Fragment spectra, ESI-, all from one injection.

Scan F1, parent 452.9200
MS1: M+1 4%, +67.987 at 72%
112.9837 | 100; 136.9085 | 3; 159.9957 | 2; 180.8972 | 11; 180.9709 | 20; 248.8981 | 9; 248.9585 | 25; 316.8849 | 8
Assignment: Likely inorganic or metal-containing ion. Confidence 0.80. Retention 12.2 min. Collision energy 25.

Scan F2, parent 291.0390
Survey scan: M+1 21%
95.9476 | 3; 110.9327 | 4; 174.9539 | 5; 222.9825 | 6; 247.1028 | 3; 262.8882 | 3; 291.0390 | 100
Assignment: Likely inorganic or metal-containing ion. Confidence 0.80. Retention 12.4 min. Collision energy 25.

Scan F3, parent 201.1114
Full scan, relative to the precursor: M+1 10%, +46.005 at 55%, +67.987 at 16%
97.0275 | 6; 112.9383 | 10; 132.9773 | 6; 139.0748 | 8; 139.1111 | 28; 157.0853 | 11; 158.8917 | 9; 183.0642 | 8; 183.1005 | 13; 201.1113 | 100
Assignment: Tentative composition C10H17O4-. Confidence 0.69. Retention 12.3 min. Collision energy 25.
Annotated peaks: m/z 139.0748 C8H11O2- loss of C2H6O2 | m/z 139.1111 C9H15O- loss of CH2O3 | m/z 157.0853 C8H13O3- loss of C2H4O | m/z 183.1005 C10H15O3- loss of H2O | m/z 201.1113 precursor

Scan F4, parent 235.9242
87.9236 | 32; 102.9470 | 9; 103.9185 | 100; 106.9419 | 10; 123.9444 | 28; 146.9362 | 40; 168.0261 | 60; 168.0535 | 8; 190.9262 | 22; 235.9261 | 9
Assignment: Likely inorganic or metal-containing ion. Confidence 0.80. Retention 12.2 min. Collision energy 25.

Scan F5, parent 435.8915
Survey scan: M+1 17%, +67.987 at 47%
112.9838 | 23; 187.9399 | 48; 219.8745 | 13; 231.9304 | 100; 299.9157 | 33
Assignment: Likely inorganic or metal-containing ion. Confidence 0.80. Retention 12.1 min. Collision energy 25.

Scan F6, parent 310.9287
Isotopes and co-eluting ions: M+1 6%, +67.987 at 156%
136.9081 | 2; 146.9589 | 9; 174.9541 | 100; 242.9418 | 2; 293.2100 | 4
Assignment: Likely inorganic or metal-containing ion. Confidence 0.80. Retention 12.2 min. Collision energy 25.

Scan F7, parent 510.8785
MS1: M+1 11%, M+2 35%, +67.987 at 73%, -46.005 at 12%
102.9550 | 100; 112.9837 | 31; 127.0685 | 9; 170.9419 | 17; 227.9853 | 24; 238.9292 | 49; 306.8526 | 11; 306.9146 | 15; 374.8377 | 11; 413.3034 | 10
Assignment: Likely inorganic or metal-containing ion. Confidence 0.80. Retention 12.1 min. Collision energy 25.

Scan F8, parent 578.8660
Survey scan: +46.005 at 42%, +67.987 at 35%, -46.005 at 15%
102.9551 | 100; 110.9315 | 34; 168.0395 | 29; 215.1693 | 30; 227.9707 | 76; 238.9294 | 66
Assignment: Likely inorganic or metal-containing ion. Confidence 0.65. Retention 12.2 min. Collision energy 25.

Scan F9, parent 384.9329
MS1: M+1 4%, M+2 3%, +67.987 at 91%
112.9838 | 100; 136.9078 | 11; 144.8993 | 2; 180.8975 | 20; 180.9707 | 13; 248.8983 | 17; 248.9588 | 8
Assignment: Likely inorganic or metal-containing ion. Confidence 0.80. Retention 12.2 min. Collision energy 25.

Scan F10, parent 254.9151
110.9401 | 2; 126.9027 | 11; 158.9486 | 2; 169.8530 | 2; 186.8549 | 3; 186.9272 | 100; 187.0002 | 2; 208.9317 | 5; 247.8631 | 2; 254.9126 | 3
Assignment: Likely inorganic or metal-containing ion. Confidence 0.80. The spectrum may be mixed. Retention 12.1 min. Collision energy 25.

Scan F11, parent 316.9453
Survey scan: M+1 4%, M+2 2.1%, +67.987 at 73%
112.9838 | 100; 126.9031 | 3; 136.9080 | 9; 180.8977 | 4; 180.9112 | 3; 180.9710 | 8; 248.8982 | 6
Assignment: Likely inorganic or metal-containing ion. Confidence 0.80. Retention 12.2 min. Collision energy 25.

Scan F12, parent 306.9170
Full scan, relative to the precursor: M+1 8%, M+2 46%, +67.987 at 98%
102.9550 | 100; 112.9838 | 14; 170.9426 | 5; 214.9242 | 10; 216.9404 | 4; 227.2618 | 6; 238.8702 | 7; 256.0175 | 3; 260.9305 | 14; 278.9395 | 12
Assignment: Likely inorganic or metal-containing ion. Confidence 0.80. Retention 12.2 min. Collision energy 25.

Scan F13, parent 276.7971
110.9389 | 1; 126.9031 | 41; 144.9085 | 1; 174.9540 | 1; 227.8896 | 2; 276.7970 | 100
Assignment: Likely inorganic or metal-containing ion. This scan alone may not settle the call. Confidence 0.78. Retention 12.2 min. Collision energy 25.

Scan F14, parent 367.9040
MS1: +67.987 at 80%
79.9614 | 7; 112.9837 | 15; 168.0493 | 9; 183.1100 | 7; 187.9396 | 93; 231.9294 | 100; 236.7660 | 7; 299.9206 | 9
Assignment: Likely inorganic or metal-containing ion. Confidence 0.80. Retention 12.2 min. Collision energy 25.

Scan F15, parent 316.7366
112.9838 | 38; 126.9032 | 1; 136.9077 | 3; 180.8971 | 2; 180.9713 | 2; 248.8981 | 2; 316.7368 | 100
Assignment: Likely inorganic or metal-containing ion. Confidence 0.80. The spectrum may be mixed. Retention 12.2 min. Collision energy 25.

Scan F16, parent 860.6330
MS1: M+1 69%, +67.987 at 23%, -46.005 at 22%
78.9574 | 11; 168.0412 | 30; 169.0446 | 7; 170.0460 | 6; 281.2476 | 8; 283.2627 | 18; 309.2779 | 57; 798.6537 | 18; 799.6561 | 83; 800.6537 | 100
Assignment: Tentative composition C47H91NO10P-. Retention 12.3 min. Collision energy 25.

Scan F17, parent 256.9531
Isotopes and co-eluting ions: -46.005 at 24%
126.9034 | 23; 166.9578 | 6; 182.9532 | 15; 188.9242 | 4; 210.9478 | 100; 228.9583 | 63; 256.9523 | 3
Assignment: Likely inorganic or metal-containing ion. Confidence 0.80. Retention 12.3 min. Collision energy 25.

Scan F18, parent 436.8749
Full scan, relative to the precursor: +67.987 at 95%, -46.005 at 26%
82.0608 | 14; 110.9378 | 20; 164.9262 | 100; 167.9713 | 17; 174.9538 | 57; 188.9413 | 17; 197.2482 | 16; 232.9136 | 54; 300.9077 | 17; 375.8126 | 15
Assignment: Likely inorganic or metal-containing ion. Confidence 0.80. Retention 12.2 min. Collision energy 25.

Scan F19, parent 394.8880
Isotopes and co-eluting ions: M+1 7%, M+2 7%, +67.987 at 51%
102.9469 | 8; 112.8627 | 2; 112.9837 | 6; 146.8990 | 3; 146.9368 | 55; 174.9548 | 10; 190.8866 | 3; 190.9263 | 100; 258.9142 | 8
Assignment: Likely inorganic or metal-containing ion. Confidence 0.80. Retention 12.2 min. Collision energy 25.

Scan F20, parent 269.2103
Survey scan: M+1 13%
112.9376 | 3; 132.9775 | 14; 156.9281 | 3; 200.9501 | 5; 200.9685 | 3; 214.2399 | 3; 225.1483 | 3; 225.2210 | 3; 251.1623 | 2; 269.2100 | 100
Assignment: Ion formula C16H29O3-; adduct and structure open. This scan alone may not settle the call. Retention 12.4 min. Collision energy 25.

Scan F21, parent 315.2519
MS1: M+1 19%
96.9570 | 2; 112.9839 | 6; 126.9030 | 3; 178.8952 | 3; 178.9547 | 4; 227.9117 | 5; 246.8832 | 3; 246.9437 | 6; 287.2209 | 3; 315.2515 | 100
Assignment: Tentative composition C18H35O4-. This scan alone may not settle the call. Retention 12.3 min. Collision energy 25.

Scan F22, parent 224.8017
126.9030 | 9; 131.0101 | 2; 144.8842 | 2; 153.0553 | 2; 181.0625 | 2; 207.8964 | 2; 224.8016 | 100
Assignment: Likely inorganic or metal-containing ion. This scan alone may not settle the call. Confidence 0.78. Retention 12.4 min. Collision energy 25.

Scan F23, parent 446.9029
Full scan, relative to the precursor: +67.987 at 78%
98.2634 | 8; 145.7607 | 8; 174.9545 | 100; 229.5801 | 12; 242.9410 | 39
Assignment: Likely inorganic or metal-containing ion. This scan alone may not settle the call. Confidence 0.78. Retention 12.4 min. Collision energy 25.

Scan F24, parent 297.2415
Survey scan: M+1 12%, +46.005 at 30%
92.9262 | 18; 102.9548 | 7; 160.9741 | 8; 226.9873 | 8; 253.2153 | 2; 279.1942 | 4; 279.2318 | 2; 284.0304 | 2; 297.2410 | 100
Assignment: Likely inorganic or metal-containing ion. Confidence 0.80. Retention 12.2 min. Collision energy 25.

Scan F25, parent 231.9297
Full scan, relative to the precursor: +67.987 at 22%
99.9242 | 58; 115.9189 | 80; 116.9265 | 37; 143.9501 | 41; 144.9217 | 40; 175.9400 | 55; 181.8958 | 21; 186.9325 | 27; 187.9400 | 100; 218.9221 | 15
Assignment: Likely inorganic or metal-containing ion. Confidence 0.80. Retention 12.4 min. Collision energy 25.

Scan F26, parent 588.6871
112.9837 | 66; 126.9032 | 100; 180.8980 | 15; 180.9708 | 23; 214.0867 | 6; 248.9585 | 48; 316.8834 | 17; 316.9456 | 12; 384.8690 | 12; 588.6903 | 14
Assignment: Likely inorganic or metal-containing ion. Confidence 0.80. The spectrum may be mixed. Retention 12.2 min. Collision energy 25.

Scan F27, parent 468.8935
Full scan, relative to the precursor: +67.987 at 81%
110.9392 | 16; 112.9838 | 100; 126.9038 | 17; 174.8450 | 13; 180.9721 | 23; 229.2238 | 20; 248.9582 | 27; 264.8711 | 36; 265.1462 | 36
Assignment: Likely inorganic or metal-containing ion. Confidence 0.80. Retention 12.2 min. Collision energy 25.

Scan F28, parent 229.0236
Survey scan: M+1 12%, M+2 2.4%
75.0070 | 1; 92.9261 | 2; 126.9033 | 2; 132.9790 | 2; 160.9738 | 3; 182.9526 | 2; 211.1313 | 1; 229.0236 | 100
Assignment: Likely inorganic or metal-containing ion. Confidence 0.80. Retention 12.3 min. Collision energy 25.

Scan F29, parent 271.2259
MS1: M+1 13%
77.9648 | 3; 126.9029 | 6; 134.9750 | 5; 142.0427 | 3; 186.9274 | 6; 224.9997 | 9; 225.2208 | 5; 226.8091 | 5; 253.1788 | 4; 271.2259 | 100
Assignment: Tentative composition C16H31O3-. Retention 12.5 min. Collision energy 25.

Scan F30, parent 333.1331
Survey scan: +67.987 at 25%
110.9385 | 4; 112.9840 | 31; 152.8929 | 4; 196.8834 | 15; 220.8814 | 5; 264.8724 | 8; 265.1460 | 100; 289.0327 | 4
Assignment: Tentative composition C13H26NaO6S-. This ion alone may not settle the call. Confidence 0.63. Retention 12.2 min. Collision energy 25.
Annotated peaks: m/z 112.9840 C2H2NaO4- | m/z 265.1460 C12H25O4S- loss of CHNaO2

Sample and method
Organism: Mus musculus
Mass spectrometer: Thermo Q Exactive Plus Orbitrap
Preparation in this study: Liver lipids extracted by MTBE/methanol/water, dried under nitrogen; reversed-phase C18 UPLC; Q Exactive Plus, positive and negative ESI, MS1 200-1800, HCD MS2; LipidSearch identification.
Run details: treatment: normal diet; genotype: wild type; method: negative mode, reversed phase C18; material: liver; time: 16 weeks
Project: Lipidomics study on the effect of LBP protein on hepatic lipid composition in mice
